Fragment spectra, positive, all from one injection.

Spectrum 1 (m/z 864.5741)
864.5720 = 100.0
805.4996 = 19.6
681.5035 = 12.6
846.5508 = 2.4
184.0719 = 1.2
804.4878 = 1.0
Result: Probably PC 38:4;O2, C46H84NO10P, as [M+Na]+. Estimated probability 0.82. RT = 4.1 min.
Peaks: 681.5035 C43H70O4P+ (loss of C3H14NNaO6) | 805.4996 C43H75NaO10P+ (loss of C3H9N) | 864.5720 C46H84NNaO10P+ precursor

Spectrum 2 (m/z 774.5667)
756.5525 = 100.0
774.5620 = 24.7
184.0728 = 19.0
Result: Probably PC 34:2;O, C42H80NO9P, as [M+H]+. Estimated probability 0.75. RT = 4.1 min.
Peaks: 184.0728 C5H15NO4P+ | 756.5525 C42H79NO8P+ (loss of H2O) | 774.5620 C42H81NO9P+ precursor

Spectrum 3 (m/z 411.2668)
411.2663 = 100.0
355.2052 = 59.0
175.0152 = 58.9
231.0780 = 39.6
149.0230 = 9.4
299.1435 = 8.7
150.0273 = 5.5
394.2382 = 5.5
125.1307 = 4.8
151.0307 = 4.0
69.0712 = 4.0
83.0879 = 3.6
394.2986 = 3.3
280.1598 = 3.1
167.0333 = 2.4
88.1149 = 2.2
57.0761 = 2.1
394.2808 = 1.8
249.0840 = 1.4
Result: Ion formula probably C23H40O4P+. Estimated probability 0.57. RT = 4.1 min.
Peaks: 175.0152 C6H8O4P+ | 231.0780 C10H16O4P+ (loss of C13H24) | 355.2052 C19H32O4P+ (loss of C4H8) | 411.2663 C23H40O4P+ precursor
Candidates for C23H39O4P [M+H]+, with the chance of each: CCCCOP(=O)(OCCCC)Oc1ccc(C2CCC(CCC)CC2)cc1 (in silico) 15% | something else 85%

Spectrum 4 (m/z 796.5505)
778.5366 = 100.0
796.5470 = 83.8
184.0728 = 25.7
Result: Tentatively the lipid PC 34:2;O (C42H80NO9P, [M+Na]+). Another ion of the same compound would help confirm this. Estimated probability 0.63. RT = 4.1 min.
Peaks: 778.5366 C42H78NNaO8P+ (loss of H2O) | 796.5470 C42H80NNaO9P+ precursor

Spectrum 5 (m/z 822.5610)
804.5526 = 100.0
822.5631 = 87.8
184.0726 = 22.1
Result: Probably PC 38:6;O, C46H80NO9P, as [M+H]+. Estimated probability 0.82. RT = 3.8 min.
Peaks: 184.0726 C9H12O4+• | 804.5526 C46H79NO8P+ (loss of H2O) | 822.5631 C46H81NO9P+ precursor

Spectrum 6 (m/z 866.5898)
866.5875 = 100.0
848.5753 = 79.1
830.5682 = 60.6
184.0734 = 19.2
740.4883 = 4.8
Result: Ion formula probably C48H85NO10P+. Estimated probability 0.59. RT = 3.9 min.
Peaks: 184.0734 C5H15NO4P+ | 740.4883 C40H71NO9P+ (loss of C8H14O) | 830.5682 C48H81NO8P+ (loss of 2 H2O) | 866.5875 C48H85NO10P+ precursor

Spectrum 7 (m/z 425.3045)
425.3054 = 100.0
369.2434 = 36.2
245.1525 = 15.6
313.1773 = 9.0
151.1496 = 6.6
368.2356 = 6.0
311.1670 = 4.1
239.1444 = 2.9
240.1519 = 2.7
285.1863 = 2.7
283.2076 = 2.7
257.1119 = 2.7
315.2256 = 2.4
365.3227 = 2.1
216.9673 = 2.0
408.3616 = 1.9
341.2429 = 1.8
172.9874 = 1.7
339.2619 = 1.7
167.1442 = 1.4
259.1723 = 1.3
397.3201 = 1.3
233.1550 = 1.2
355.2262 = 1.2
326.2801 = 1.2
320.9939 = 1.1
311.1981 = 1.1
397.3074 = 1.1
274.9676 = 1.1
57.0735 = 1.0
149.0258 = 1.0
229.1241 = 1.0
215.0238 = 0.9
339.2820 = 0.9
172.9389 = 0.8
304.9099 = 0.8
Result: Ion formula probably C28H41O3+. This scan alone may not settle the call. Estimated probability 0.90. RT = 4.3 min.
Peaks: 239.1444 C17H19O+ (loss of C11H22O2) | 283.2076 C20H27O+ (loss of C8H14O2) | 285.1863 C19H25O2+ (loss of C9H16O) | 368.2356 C24H32O3+• | 369.2434 C24H33O3+ (loss of C4H8) | 425.3054 C28H41O3+ precursor

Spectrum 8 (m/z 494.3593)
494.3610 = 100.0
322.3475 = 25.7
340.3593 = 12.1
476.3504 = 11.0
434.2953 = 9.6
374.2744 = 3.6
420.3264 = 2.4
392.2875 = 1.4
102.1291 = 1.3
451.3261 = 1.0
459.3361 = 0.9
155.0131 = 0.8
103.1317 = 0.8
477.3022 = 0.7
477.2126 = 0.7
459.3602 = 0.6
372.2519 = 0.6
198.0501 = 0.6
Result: Probably LPE O-20:1, C25H52NO6P, as [M+H]+. Estimated probability 0.88. RT = 3.9 min.
Peaks: 322.3475 C22H44N+ (loss of C3H9O6P) | 340.3593 C22H46NO+ (loss of C3H7O5P) | 420.3264 C22H47NO4P+ (loss of C3H6O2) | 476.3504 C25H51NO5P+ (loss of H2O) | 494.3610 C25H53NO6P+ precursor

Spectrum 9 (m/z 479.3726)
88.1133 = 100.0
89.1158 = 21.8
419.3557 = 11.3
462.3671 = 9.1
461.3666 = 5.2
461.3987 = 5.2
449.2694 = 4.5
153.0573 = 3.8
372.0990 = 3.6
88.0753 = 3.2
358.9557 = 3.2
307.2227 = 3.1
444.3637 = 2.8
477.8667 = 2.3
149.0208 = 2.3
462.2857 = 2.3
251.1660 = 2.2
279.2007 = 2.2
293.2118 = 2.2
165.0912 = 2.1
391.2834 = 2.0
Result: Ion formula probably C29H51O5+. This spectrum alone may not be enough to confirm it. Much of the strong signal is not assigned to this ion. RT = 4.2 min

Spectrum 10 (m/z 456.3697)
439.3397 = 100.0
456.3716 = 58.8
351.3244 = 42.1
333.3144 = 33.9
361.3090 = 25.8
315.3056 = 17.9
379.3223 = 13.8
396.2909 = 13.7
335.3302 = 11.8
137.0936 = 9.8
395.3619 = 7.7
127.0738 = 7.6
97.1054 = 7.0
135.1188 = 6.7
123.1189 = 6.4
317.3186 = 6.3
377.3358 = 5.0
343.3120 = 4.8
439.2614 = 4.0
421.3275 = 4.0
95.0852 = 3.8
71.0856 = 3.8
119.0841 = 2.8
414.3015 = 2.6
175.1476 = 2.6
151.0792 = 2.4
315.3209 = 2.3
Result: C26H50NO5+; most likely C26H46O5 as [M+NH4]+. No structure assigned. This scan alone may not settle the call. Estimated probability 0.79. RT = 4.1 min.
Peaks: 315.3056 C23H39+ (loss of C3H11NO5) | 333.3144 C23H41O+ (loss of C3H9NO4) | 335.3302 C23H43O+ (loss of C3H7NO4) | 351.3244 C23H43O2+ (loss of C3H7NO3) | 361.3090 C24H41O2+ (loss of C2H9NO3) | 379.3223 C24H43O3+ (loss of C2H7NO2) | 456.3716 C26H50NO5+ precursor
Candidates for C26H46O5 [M+NH4]+, with the chance of each: CCCCCCCCCCCCCCCCCC=C1CC(CO)(COC(C)=O)OC1=O 19% | something else 81%

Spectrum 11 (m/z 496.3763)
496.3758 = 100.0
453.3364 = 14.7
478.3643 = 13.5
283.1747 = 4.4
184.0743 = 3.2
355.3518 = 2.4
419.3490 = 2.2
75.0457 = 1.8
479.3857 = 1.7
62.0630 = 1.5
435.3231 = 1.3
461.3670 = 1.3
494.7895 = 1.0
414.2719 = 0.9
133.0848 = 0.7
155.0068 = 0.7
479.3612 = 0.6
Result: Ion formula probably C25H55NO6P+. This scan alone may not settle the call. Estimated probability 0.78. RT = 3.9 min.
Peaks: 184.0743 C5H15NO4P+ | 435.3231 C23H48O5P+ (loss of C2H7NO) | 453.3364 C23H50O6P+ (loss of C2H5N) | 478.3643 C25H53NO5P+ (loss of H2O) | 496.3758 C25H55NO6P+ precursor

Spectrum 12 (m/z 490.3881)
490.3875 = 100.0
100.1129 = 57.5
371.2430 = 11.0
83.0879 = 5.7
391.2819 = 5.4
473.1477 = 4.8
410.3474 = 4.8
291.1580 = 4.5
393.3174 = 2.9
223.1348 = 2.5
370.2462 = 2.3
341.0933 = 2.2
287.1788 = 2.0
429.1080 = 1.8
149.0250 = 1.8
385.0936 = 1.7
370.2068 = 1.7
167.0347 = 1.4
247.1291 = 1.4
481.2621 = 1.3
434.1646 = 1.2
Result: C30H52NO4+; most likely C30H51NO4 as [M+H]+. No structure assigned. This scan alone may not settle the call. Estimated probability 0.74. RT = 4.0 min.
Peaks: 100.1129 C6H14N+ | 291.1580 C17H23O4+ (loss of C13H29N) | 393.3174 C28H41O+ (loss of C2H11NO3) | 490.3875 C30H52NO4+ precursor

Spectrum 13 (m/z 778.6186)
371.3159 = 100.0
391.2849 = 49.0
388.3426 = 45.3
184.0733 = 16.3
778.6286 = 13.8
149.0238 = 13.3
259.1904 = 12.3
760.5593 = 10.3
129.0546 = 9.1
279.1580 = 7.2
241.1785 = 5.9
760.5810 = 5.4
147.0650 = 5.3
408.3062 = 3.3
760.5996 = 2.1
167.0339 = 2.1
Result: Ion formula probably C46H84NO8+. Another ion of the same compound would help confirm this. Estimated probability 0.76. RT = 4.3 min.
Peaks: 129.0546 C6H9O3+ | 147.0650 C6H11O4+ | 149.0238 C8H5O3+ | 184.0733 C9H12O4+• | 259.1904 C14H27O4+ | 279.1580 C16H23O4+ | 371.3159 C22H43O4+ | 388.3426 C22H46NO4+ | 391.2849 C24H39O4+ | 778.6286 C46H84NO8+ precursor

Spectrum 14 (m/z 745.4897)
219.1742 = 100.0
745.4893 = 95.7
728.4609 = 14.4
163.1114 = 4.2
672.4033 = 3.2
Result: [M+NH4]+ of C44H61N3O6; best candidate, uncertain: CC(C)(C)c1cc(Cn2c(=O)n(Cc3cc(C(C)(C)C)c(O)c(C(C)(C)C)c3)c(=O)n(Cc3cc(C(C)(C)C)c(O)c(C(C)(C)C)c3)c2=O)ccc1O. Estimated probability 0.67. RT = 4.3 min.
Peaks: 163.1114 C11H15O+ | 219.1742 C15H23O+ | 728.4609 C44H62N3O6+ (loss of NH3) | 745.4893 C44H65N4O6+ precursor
Candidates for C44H61N3O6 [M+NH4]+, with the chance of each: CC(C)(C)c1cc(Cn2c(=O)n(Cc3cc(C(C)(C)C)c(O)c(C(C)(C)C)c3)c(=O)n(Cc3cc(C(C)(C)C)c(O)c(C(C)(C)C)c3)c2=O)ccc1O 67% | something else 33%

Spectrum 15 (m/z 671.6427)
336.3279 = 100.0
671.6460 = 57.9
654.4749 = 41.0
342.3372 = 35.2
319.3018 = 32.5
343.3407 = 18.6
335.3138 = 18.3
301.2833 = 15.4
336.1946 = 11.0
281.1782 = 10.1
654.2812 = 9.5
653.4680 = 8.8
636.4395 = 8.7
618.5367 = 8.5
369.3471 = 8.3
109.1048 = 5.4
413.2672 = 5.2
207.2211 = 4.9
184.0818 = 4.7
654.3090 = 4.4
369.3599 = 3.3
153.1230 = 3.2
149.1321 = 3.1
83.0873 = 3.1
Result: Composition C44H83N2O2+; not identified further. This scan alone may not settle the call. RT = 3.9 min

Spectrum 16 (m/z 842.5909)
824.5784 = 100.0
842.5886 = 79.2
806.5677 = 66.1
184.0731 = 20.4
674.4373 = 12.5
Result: Probably PC 38:4;O2, C46H84NO10P, as [M+H]+. Another ion of the same compound would help confirm this. Estimated probability 0.76. RT = 4.2 min.
Peaks: 184.0731 C5H15NO4P+ | 674.4373 C35H65NO9P+ (loss of C11H20O) | 806.5677 C46H81NO8P+ (loss of 2 H2O) | 824.5784 C46H83NO9P+ (loss of H2O) | 842.5886 C46H85NO10P+ precursor

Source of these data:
Sample origin: Rattus norvegicus
This injection: method: reversed phase LC-QTOF; feeding state: Fed; time: 52 weeks of diet; treatment: ad libitum feeding; material: plasma; genotype: high capacity runner
Data set: Metabolomics Workbench ST000758 - GNPS - Effects of caloric restriction in HCR/LCR rats
